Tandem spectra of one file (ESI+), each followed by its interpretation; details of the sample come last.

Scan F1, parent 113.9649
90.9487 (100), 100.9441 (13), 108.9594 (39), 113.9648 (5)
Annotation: Reads as iron adduct ion (FeC2H4NO+). tR 6.3 min.

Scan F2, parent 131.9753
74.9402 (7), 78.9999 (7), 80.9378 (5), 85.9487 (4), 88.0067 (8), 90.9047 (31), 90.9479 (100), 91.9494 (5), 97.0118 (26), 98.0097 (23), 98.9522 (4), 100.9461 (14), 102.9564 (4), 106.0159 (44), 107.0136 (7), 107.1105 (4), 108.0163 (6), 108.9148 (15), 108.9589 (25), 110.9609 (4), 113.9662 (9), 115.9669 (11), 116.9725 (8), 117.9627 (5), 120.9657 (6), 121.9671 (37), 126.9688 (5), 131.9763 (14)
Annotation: Likely inorganic or metal-containing ion. tR 6.3 min.

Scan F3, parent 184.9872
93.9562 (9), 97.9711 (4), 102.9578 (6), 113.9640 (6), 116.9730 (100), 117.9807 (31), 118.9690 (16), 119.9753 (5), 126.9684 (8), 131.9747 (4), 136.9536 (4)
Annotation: Likely inorganic or metal-containing ion. tR 6.3 min.

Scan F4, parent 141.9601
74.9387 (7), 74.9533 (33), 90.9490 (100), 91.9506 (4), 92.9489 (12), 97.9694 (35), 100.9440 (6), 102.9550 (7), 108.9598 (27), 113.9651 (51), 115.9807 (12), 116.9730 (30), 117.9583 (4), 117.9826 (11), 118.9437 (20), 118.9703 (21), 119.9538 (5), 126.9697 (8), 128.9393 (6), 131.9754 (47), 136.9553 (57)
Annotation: Likely inorganic or metal-containing ion. tR 6.3 min.

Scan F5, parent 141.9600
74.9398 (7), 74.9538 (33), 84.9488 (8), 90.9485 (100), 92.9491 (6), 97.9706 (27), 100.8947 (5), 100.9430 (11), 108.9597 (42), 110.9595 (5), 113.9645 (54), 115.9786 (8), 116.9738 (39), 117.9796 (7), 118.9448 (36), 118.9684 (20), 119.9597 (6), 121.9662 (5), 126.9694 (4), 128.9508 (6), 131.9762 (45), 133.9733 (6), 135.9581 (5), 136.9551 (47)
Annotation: Likely inorganic or metal-containing ion. tR 6.3 min.

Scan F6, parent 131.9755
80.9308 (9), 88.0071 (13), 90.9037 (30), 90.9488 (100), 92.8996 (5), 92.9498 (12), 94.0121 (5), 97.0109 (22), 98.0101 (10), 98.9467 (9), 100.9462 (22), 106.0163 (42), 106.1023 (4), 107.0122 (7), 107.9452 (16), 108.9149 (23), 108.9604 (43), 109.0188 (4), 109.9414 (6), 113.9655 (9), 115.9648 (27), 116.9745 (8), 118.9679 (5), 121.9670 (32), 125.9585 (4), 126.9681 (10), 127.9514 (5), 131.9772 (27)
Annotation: Likely inorganic or metal-containing ion. A better scan would help confirm this. tR 6.3 min.

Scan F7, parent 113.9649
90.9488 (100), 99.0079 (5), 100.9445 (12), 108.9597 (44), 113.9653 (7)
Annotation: Reads as iron adduct ion (FeC2H4NO+). A better scan would help confirm this. tR 6.3 min.

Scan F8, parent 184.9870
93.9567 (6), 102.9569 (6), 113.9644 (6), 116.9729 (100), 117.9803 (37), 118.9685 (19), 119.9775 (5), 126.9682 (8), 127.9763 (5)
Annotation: Likely inorganic or metal-containing ion. tR 6.3 min.

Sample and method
The study covers: Mus musculus, Trypanosoma cruzi
MS platform: maXis
Preparation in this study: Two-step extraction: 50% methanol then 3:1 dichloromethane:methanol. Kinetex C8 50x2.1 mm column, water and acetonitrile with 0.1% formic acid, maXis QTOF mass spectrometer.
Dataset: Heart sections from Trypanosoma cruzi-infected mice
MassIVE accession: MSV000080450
